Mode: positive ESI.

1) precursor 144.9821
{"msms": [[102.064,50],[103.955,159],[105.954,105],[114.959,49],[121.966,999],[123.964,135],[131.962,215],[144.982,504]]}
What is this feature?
Reads as inorganic or metal-containing ion. RT = 14.3 min

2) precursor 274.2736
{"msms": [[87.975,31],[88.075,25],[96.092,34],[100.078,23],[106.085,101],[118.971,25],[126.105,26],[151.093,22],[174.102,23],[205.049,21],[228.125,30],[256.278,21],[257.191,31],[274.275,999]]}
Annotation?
Low-mass fragments fit 88.075 C4H10NO+. RT = 14.4 min

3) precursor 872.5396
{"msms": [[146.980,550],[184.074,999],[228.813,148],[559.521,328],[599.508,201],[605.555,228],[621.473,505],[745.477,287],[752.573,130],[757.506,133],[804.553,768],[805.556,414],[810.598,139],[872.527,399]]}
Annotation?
Ion formula probably C47H80NNaO10P+. Another ion of the same compound would help confirm this. RT = 14.3 min.
Fragment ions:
m/z 146.980 C3HNO6+•
m/z 621.473 C37H65O7+

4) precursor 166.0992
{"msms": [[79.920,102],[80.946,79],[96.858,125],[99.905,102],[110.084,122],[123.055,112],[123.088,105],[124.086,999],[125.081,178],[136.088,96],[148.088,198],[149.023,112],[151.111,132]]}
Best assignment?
Ion formula probably C6H17NO2P+. Possibly formed in the source. RT = 14.4 min

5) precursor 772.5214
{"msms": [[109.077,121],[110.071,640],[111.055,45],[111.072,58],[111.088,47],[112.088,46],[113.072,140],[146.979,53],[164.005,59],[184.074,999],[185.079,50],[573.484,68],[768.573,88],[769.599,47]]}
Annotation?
Ion formula probably C43H76NNaO7P+. A better scan would help confirm this. RT = 14.4 min.
Fragment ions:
m/z 573.484 C35H66NaO4+

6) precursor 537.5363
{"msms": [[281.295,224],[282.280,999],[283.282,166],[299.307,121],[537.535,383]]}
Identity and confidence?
Ion formula probably C34H69N2O2+. A better scan would help confirm this. RT = 14.2 min

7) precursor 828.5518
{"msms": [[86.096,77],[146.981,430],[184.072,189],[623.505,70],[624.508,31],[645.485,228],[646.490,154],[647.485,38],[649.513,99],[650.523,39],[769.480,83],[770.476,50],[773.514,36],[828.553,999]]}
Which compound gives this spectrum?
A weak lead: PC 38:6, C46H80NO8P, [M+Na]+. RT = 14.2 min.
Fragment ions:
m/z 86.096 C5H12N+
m/z 146.981 C2H5NaO4P+
m/z 650.523 C37H74NNaO4P+
m/z 828.553 C46H80NNaO8P+ (precursor)

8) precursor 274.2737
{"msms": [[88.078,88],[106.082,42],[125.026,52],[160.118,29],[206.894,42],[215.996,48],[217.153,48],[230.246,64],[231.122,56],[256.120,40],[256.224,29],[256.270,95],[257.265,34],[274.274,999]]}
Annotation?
Ion formula probably C16H36NO2+. RT = 14.5 min

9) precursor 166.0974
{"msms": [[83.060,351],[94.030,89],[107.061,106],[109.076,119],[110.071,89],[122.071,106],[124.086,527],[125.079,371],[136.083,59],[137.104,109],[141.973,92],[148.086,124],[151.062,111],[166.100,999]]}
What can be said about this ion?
Precursor loses H2O to 148.086, C2H2O to 124.086. Low-mass fragments fit 124.086 C6H10N3+, 122.071 C6H8N3+, 109.076 C6H9N2+, 107.061 C6H7N2+, 83.060 C4H7N2+. RT = 13.9 min

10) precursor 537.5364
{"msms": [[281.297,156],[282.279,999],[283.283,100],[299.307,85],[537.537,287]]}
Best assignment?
[M+H]+ of C34H68N2O2; a weak lead is N-[2-(hexadecanoylamino)ethyl]hexadecanamide, CCCCCCCCCCCCCCCC(=O)NCCNC(=O)CCCCCCCCCCCCCCC or something close to it. Class: Fatty Acyls. RT = 14.2 min.
Possible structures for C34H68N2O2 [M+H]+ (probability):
N-[2-(hexadecanoylamino)ethyl]hexadecanamide, CCCCCCCCCCCCCCCC(=O)NCCNC(=O)CCCCCCCCCCCCCCC: 0.69
other: 0.31
Fragment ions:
m/z 282.279 C18H36NO+
m/z 537.537 C34H69N2O2+ (precursor)

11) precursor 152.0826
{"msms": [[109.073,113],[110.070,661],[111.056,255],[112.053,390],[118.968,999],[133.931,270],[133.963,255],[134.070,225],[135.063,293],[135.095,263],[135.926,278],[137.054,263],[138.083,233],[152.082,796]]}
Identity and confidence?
Ion formula probably C7H10N3O+. A better scan would help confirm this. RT = 14.0 min

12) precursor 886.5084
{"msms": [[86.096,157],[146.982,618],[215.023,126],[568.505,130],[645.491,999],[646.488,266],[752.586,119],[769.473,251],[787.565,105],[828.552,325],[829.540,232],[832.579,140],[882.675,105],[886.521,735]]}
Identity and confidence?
Low-mass fragments fit 86.096 C5H12N+. Commonly read as 86.096 (leucine or isoleucine immonium), though other structures fit. RT = 14.2 min

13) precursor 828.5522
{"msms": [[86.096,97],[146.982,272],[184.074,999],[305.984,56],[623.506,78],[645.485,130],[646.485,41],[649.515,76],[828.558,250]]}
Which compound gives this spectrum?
Ion formula probably C46H80NNaO8P+. RT = 13.8 min.
Fragment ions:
m/z 86.096 C5H12N+
m/z 146.982 C2H5NaO4P+
m/z 828.558 C46H80NNaO8P+ (precursor)

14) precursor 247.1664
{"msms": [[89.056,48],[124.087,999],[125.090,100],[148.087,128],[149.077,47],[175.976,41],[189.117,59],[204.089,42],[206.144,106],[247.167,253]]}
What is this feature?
Composition C12H19N6+; not identified further. A better scan would help confirm this. RT = 14.1 min.
Fragment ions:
m/z 124.087 C6H10N3+
m/z 148.087 C8H10N3+ (C4H9N3 lost)
m/z 247.167 C12H19N6+ (precursor)

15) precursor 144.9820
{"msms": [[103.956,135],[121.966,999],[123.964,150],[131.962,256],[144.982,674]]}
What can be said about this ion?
Reads as inorganic or metal-containing ion. RT = 14.6 min

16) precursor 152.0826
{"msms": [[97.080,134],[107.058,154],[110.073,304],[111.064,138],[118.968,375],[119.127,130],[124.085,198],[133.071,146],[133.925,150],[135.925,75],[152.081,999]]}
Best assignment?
Ion formula probably C7H10N3O+. A better scan would help confirm this. RT = 14.0 min

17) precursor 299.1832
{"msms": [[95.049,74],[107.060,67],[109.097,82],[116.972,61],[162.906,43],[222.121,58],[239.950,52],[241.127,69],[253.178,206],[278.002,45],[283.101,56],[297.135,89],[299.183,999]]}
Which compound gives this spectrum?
Precursor loses CH2O2 to 253.178. Low-mass fragments fit 107.060 C6H7N2+. RT = 13.9 min

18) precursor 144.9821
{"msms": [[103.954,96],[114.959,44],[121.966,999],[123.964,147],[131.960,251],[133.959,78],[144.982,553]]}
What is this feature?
Reads as inorganic or metal-containing ion. RT = 14.3 min

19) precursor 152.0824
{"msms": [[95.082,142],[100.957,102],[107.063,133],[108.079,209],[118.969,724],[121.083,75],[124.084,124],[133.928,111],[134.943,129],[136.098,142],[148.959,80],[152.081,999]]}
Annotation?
Ion formula probably C7H10N3O+. A better scan would help confirm this. RT = 14.0 min

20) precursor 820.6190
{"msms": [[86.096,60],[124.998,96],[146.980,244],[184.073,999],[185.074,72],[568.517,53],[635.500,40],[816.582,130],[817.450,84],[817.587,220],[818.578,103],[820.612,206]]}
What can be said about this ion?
Likely the lipid PC O-40:6 (C48H86NO7P, [M+H]+). A better scan would help confirm this. RT = 13.9 min.
Fragment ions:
m/z 86.096 C5H12N+
m/z 184.073 C5H15NO4P+
m/z 635.500 C35H72O7P+
m/z 820.612 C48H87NO7P+ (precursor)

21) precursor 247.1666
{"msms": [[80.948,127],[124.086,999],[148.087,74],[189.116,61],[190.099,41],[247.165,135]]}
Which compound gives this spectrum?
Ion formula probably C12H19N6+. A better scan would help confirm this. RT = 14.1 min.
Fragment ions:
m/z 124.086 C6H10N3+
m/z 148.087 C8H10N3+ (C4H9N3 lost)
m/z 247.165 C12H19N6+ (precursor)

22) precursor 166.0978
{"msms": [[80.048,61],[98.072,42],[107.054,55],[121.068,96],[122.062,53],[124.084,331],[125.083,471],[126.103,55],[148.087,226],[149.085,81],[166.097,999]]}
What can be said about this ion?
C8H12N3O+; most likely C8H11N3O as [M+H]+. No structure assigned. RT = 13.9 min.
Possible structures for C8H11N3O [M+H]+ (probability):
N-(4,6-dimethylpyrimidin-2-yl)acetamide, CC(=O)Nc1nc(C)cc(C)n1: 0.35
N-(2,4-diaminophenyl)acetamide, CC(=O)Nc1ccc(N)cc1N: 0.05
other: 0.60
Fragment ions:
m/z 98.072 C4H8N3+ (C4H4O lost)
m/z 148.087 C8H10N3+ (H2O lost)
m/z 166.097 C8H12N3O+ (precursor)

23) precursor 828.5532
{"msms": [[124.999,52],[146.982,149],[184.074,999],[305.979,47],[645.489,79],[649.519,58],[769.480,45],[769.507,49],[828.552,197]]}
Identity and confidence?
Likely the lipid PC 40:9 (C48H78NO8P, [M+H]+). RT = 13.9 min.
Fragment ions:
m/z 124.999 C2H6O4P+
m/z 184.074 C5H15NO4P+
m/z 649.519 C43H69O4+
m/z 769.480 C45H70O8P+ (C3H9N lost)
m/z 828.552 C48H79NO8P+ (precursor)

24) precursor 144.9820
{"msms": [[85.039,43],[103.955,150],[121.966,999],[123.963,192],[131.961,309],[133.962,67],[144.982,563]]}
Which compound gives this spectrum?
Reads as inorganic or metal-containing ion. RT = 14.3 min

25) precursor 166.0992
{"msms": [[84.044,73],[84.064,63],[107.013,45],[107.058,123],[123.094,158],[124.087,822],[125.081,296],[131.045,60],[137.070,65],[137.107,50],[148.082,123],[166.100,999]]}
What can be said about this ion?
Precursor loses HNCO to 123.094. Low-mass fragments fit 124.087 C6H10N3+. RT = 14.5 min

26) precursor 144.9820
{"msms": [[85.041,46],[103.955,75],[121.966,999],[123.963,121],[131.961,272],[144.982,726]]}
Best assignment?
Reads as inorganic or metal-containing ion. RT = 14.3 min

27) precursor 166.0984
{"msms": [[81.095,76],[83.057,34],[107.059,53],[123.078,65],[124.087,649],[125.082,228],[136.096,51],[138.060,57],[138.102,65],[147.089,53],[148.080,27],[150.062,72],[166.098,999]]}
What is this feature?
Precursor loses C2H2O to 124.087. Low-mass fragments fit 138.102 C7H12N3+, 124.087 C6H10N3+. RT = 14.5 min

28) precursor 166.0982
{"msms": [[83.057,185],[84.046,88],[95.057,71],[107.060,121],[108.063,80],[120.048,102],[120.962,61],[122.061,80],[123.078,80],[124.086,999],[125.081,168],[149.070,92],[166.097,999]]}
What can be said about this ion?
Composition C8H12N3O+; not identified further. A better scan would help confirm this. RT = 13.9 min

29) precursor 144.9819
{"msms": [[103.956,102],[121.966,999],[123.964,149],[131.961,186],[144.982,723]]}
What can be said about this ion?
Reads as inorganic or metal-containing ion. RT = 14.6 min

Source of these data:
Organism: Homo sapiens
Mass spectrometer: maXis 4G
Preparation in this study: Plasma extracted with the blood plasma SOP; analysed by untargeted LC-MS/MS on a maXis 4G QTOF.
Material: blood plasma
Clinical group: liver cirrhosis
Data set: Nobel twin study blood plasma
MassIVE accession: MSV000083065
